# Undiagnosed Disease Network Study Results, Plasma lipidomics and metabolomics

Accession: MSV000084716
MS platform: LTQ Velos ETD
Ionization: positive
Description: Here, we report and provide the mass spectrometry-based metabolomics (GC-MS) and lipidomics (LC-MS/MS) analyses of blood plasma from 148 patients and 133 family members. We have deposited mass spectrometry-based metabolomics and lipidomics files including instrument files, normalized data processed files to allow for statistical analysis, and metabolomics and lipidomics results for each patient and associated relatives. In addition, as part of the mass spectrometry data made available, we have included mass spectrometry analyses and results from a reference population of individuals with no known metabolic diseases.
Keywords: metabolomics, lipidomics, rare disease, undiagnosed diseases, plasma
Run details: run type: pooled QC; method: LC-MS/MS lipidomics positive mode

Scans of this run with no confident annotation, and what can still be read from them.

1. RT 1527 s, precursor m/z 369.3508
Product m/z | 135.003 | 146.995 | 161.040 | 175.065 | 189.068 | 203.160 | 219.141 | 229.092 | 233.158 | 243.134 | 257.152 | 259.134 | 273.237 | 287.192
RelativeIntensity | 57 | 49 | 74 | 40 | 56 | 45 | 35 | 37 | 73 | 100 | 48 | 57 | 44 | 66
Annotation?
The ion is C27H45+. A better scan would help confirm this. Much of the strong signal is not assigned to this ion.

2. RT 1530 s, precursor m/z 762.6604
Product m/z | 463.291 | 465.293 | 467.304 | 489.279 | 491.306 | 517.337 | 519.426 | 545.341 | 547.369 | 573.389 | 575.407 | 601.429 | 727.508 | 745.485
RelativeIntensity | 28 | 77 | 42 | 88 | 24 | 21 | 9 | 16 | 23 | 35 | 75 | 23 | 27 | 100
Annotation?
The ion is C47H88NO6+. A better scan would help confirm this. Much of the strong signal is not assigned to this ion.

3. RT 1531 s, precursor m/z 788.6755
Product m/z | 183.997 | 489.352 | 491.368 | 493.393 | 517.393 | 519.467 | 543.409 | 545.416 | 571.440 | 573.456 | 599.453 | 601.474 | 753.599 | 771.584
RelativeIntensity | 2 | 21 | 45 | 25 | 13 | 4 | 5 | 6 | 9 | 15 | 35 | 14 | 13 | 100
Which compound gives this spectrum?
Best ion formula, uncertain: C49H90NO6+. A better scan would help confirm this. Much of the strong signal is not assigned to this ion.

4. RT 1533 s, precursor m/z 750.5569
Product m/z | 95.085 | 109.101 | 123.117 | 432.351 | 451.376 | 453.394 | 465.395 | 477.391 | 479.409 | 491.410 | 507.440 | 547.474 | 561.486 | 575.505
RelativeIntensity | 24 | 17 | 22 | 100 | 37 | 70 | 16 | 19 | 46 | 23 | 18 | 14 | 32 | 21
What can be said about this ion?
By mass alone: 123.117 C9H15+, 109.101 C8H13+, 95.085 C7H11+.

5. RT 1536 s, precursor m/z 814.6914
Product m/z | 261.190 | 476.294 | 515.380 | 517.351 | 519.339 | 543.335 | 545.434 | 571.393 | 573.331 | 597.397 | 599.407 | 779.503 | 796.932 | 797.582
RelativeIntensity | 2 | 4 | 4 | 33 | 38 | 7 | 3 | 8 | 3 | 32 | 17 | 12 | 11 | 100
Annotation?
Best ion formula, uncertain: C51H92NO6+. A better scan would help confirm this. Much of the strong signal is not assigned to this ion.

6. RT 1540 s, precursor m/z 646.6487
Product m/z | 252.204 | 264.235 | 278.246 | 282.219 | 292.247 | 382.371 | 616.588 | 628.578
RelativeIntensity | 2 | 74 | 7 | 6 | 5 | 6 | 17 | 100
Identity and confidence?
Reads as inorganic or metal-containing ion. Confidence 0.80.

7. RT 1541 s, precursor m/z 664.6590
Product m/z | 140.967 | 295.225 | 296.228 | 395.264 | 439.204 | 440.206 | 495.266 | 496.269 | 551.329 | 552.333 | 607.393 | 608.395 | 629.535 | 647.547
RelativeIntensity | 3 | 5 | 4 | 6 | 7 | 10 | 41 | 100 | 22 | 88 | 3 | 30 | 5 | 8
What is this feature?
Best ion formula, uncertain: C43H86NO3+. Much of the strong signal is not assigned to this ion.

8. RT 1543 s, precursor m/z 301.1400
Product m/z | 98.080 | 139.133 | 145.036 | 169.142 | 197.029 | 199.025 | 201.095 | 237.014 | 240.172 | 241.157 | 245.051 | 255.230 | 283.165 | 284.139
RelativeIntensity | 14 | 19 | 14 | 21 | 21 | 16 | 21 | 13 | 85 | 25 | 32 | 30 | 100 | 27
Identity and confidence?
Best ion formula, uncertain: C16H22NaO4+. A better scan would help confirm this.

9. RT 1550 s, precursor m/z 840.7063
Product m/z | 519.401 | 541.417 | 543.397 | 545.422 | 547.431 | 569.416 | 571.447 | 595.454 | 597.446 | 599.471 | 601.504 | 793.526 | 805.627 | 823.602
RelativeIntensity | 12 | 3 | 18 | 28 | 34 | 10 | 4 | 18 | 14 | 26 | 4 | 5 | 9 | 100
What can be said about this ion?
Best ion formula, uncertain: C53H94NO6+.

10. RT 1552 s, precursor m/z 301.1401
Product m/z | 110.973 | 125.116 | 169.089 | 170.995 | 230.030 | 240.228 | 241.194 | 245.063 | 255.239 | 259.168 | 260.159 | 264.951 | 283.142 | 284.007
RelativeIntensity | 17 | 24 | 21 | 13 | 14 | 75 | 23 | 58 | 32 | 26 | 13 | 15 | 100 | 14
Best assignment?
Best ion formula, uncertain: C16H22NaO4+. A better scan would help confirm this.

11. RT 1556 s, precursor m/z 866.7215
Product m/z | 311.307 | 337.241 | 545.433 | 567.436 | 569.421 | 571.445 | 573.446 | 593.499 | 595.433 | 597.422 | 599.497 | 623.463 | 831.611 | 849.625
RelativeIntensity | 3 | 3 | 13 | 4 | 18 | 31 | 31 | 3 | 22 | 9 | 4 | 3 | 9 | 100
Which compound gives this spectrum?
The ion is C55H96NO6+. A better scan would help confirm this. Much of the strong signal is not assigned to this ion.

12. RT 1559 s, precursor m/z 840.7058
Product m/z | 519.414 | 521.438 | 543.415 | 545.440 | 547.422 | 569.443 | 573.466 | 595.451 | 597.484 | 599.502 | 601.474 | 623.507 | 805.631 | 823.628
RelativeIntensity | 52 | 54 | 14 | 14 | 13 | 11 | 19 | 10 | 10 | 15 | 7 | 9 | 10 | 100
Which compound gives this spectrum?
Best ion formula, uncertain: C53H94NO6+. Much of the strong signal is not assigned to this ion.

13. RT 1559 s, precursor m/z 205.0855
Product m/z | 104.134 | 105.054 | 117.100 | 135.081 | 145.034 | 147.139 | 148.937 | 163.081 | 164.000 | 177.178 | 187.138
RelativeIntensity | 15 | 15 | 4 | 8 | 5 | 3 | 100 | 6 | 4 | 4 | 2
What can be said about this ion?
Best ion formula, uncertain: C12H13O3+. A better scan would help confirm this. Much of the strong signal is not assigned to this ion.

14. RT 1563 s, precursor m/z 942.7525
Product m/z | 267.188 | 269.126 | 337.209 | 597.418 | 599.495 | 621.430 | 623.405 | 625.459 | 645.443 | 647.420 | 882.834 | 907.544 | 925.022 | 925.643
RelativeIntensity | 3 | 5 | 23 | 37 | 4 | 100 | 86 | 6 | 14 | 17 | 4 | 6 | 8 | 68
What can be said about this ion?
Best ion formula, uncertain: C61H100NO6+. Much of the strong signal is not assigned to this ion.

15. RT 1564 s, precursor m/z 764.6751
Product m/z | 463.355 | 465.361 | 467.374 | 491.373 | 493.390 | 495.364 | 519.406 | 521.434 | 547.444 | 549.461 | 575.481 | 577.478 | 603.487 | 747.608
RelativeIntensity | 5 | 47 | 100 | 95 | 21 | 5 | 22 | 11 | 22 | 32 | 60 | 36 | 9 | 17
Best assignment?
The ion is C47H90NO6+. A better scan would help confirm this. Much of the strong signal is not assigned to this ion.
